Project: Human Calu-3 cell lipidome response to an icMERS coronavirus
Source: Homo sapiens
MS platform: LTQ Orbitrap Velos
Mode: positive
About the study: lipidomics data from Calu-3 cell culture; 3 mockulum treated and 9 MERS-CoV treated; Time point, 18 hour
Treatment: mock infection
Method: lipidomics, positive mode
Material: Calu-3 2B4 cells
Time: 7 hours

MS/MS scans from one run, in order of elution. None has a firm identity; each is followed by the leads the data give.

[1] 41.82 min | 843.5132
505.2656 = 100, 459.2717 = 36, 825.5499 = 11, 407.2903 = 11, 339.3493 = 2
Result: Ion formula probably C46H77NaO10P+. A better scan would help confirm this.

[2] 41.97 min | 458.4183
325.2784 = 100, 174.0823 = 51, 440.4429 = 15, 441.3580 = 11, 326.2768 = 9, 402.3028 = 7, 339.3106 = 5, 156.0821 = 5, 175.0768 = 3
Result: Ion formula C27H56NO4+; adduct and structure open. A better scan would help confirm this. Much of the strong signal is not assigned to this ion.

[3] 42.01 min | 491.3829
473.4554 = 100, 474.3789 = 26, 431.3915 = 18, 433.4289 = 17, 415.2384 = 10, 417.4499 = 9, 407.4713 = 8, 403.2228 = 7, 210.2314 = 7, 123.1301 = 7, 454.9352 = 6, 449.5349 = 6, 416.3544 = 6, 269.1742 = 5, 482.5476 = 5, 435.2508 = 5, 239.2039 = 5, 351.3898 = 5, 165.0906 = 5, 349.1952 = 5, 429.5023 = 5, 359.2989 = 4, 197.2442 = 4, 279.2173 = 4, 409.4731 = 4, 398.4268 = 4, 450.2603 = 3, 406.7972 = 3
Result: Ion formula probably C29H51N2O4+. A better scan would help confirm this.

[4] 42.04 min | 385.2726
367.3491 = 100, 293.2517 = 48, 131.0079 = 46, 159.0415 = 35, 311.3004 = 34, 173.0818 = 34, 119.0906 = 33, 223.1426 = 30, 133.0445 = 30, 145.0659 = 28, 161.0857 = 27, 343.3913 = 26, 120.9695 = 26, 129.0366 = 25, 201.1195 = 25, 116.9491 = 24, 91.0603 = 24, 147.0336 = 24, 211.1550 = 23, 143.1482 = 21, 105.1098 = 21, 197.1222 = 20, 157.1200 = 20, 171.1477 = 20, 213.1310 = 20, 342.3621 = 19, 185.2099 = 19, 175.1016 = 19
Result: Ion formula C25H37O3+; adduct and structure open. A better scan would help confirm this. Much of the strong signal is not assigned to this ion.

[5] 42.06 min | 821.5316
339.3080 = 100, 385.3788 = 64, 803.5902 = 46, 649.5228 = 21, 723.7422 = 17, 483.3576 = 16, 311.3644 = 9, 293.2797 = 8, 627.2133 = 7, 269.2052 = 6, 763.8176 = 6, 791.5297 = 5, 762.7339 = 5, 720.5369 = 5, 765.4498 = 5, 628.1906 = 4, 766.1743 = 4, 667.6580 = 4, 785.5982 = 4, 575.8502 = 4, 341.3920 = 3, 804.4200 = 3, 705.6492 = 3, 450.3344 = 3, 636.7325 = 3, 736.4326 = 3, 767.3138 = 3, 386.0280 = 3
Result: Ion formula probably C46H78O10P+. A better scan would help confirm this. Much of the strong signal is not assigned to this ion.

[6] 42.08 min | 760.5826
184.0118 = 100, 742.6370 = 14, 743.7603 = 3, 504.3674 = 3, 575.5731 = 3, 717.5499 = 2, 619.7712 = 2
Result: Ion formula probably C42H83NO8P+. A better scan would help confirm this.

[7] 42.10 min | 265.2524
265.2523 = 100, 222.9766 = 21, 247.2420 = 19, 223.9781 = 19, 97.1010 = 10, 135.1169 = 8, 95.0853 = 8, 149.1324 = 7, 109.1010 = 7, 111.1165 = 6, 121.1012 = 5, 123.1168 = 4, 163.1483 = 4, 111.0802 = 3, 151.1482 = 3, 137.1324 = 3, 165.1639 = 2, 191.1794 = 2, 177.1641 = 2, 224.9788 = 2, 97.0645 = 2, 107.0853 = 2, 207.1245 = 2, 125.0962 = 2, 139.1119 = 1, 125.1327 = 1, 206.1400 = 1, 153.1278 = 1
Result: Ion formula C18H33O+; adduct and structure open. Class: Fatty Acyls.
Peak formulas, by exact mass: 265.2523 = precursor; 247.2420 = C18H31+ (H2O lost); 191.1794 = C14H23+ (C4H10O lost); 177.1641 = C13H21+ (C5H12O lost); 165.1639 = C12H21+ (C6H12O lost); 163.1483 = C12H19+ (C6H14O lost); 153.1278 = C10H17O+ (C8H16 lost); 151.1482 = C11H19+ (C7H14O lost); 149.1324 = C11H17+ (C7H16O lost); 139.1119 = C9H15O+ (C9H18 lost); 137.1324 = C10H17+ (C8H16O lost); 135.1169 = C10H15+ (C8H18O lost); 125.1327 = C9H17+ (C9H16O lost); 125.0962 = C8H13O+ (C10H20 lost); 123.1168 = C9H15+ (C9H18O lost); 121.1012 = C9H13+ (C9H20O lost); 111.1165 = C8H15+ (C10H18O lost); 111.0802 = C7H11O+ (C11H22 lost); 109.1010 = C8H13+ (C10H20O lost); 107.0853 = C8H11+ (C10H22O lost); 97.1010 = C7H13+ (C11H20O lost); 97.0645 = C6H9O+ (C12H24 lost); 95.0853 = C7H11+ (C11H22O lost)

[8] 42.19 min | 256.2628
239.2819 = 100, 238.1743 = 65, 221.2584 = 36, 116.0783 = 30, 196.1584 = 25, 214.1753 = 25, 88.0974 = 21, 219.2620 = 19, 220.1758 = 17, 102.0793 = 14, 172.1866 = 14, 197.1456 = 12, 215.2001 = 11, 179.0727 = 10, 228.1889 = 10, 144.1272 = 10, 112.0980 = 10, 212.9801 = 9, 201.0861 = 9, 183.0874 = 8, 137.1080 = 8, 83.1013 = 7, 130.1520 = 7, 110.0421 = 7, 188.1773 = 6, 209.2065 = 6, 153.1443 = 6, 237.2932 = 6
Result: Ion formula probably C16H34NO+. A better scan would help confirm this. Much of the strong signal is not assigned to this ion.

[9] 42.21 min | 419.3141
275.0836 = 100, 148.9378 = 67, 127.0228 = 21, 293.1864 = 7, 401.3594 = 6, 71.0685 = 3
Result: Ion formula probably C26H43O4+. A better scan would help confirm this. Much of the strong signal is not assigned to this ion.

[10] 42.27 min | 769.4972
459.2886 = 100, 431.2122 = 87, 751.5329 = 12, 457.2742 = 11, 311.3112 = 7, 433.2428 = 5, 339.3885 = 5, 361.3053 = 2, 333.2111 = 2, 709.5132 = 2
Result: Ion formula probably C40H75NaO10P+. Another ion of the same compound would help confirm this.

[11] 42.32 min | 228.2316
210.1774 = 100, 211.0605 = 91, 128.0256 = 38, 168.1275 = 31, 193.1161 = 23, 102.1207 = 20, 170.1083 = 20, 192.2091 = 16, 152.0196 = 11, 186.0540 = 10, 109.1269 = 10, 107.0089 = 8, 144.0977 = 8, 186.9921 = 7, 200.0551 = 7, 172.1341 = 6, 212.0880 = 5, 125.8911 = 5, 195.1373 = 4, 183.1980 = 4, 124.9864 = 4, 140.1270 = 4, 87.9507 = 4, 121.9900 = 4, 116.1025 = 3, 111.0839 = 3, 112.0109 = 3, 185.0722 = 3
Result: Ion formula probably C14H30NO+. A better scan would help confirm this. Much of the strong signal is not assigned to this ion.

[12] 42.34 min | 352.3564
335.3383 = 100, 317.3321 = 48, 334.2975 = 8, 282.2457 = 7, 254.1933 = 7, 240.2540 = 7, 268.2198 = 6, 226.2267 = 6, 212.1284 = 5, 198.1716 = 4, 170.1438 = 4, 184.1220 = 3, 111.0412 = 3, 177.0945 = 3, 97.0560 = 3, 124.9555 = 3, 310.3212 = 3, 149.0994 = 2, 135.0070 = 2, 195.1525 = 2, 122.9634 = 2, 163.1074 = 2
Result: Ion formula C23H46NO+; adduct and structure open. A better scan would help confirm this. Much of the strong signal is not assigned to this ion.

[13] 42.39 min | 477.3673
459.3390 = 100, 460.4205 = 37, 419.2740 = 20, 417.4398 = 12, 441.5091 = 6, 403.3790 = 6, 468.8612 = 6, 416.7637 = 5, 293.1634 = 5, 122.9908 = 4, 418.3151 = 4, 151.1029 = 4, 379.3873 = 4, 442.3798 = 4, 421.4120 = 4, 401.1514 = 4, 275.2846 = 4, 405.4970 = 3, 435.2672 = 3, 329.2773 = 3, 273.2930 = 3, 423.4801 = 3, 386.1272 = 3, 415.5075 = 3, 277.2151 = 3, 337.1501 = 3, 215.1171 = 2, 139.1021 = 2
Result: Ion formula probably C28H49N2O4+. A better scan would help confirm this.

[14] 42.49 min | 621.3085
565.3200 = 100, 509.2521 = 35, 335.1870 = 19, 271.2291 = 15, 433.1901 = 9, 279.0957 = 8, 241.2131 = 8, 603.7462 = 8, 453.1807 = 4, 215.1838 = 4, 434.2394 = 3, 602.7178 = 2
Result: Likely formula C33H50O7P2 ([M+H]+, ion C33H51O7P2+). Class: Benzene and substituted derivatives. A better scan would help confirm this.
Peak formulas, by exact mass: 565.3200 = C31H51O5P2+ (C2O2 lost); 433.1901 = C20H35O6P2+ (C13H16O lost)
Structure candidates for C33H50O7P2 [M+H]+, most likely first: CC(C)(C)c1ccc(OP2OCC3(CO2)COP(=O)(Oc2ccc(C(C)(C)C)cc2C(C)(C)C)OC3)c(C(C)(C)C)c1 29%; CC(C)(C)c1ccc(OP2(=O)OCC3(CO2)COP(=O)(c2ccc(C(C)(C)C)cc2C(C)(C)C)OC3)c(C(C)(C)C)c1 (in silico) 3%; something else 68%

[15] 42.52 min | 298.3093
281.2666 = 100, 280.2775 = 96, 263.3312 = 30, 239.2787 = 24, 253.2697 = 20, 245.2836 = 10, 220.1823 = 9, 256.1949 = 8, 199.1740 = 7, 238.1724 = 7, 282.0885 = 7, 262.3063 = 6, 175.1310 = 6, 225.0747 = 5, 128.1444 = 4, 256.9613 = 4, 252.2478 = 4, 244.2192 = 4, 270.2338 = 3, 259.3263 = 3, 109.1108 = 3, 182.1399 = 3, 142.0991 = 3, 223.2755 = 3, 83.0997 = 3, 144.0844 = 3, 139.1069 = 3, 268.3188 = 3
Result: Ion formula probably C19H40NO+.

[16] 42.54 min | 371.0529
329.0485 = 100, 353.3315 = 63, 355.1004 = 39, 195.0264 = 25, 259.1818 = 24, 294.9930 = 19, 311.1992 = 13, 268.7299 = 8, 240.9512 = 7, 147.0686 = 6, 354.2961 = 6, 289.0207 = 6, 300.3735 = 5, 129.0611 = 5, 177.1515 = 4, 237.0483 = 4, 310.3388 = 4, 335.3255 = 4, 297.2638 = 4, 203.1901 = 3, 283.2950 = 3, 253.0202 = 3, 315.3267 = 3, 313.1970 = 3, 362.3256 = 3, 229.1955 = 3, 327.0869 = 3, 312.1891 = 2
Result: Likely metal adduct ion. A better scan would help confirm this.

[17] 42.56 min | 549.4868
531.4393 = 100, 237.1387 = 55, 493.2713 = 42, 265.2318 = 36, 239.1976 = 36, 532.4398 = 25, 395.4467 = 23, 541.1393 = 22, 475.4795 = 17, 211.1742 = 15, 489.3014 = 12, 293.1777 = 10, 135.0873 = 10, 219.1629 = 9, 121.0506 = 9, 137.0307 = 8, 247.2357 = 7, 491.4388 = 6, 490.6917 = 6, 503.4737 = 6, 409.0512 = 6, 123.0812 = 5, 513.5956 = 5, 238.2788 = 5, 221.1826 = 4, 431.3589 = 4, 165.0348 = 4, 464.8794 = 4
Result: Ion formula C35H65O4+; adduct and structure open. A better scan would help confirm this.

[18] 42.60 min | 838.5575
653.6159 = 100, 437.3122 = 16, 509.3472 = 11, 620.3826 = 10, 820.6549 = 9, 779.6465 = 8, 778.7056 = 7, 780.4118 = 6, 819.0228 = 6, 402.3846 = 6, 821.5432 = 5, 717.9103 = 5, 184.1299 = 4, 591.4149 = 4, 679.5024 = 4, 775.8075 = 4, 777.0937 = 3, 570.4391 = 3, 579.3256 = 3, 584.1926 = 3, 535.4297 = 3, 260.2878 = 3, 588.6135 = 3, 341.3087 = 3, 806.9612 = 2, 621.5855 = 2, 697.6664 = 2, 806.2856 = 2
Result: Ion formula probably C46H81NO10P+. A better scan would help confirm this.

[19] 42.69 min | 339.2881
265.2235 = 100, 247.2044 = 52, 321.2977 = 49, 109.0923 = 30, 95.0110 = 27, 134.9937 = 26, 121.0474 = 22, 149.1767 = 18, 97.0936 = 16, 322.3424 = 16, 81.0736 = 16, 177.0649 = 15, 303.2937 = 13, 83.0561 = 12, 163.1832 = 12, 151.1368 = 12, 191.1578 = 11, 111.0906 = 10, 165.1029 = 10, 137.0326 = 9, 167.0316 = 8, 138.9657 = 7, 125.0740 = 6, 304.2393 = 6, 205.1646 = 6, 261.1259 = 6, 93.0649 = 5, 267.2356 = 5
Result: Ion formula C21H39O3+; adduct and structure open. A better scan would help confirm this. Much of the strong signal is not assigned to this ion.
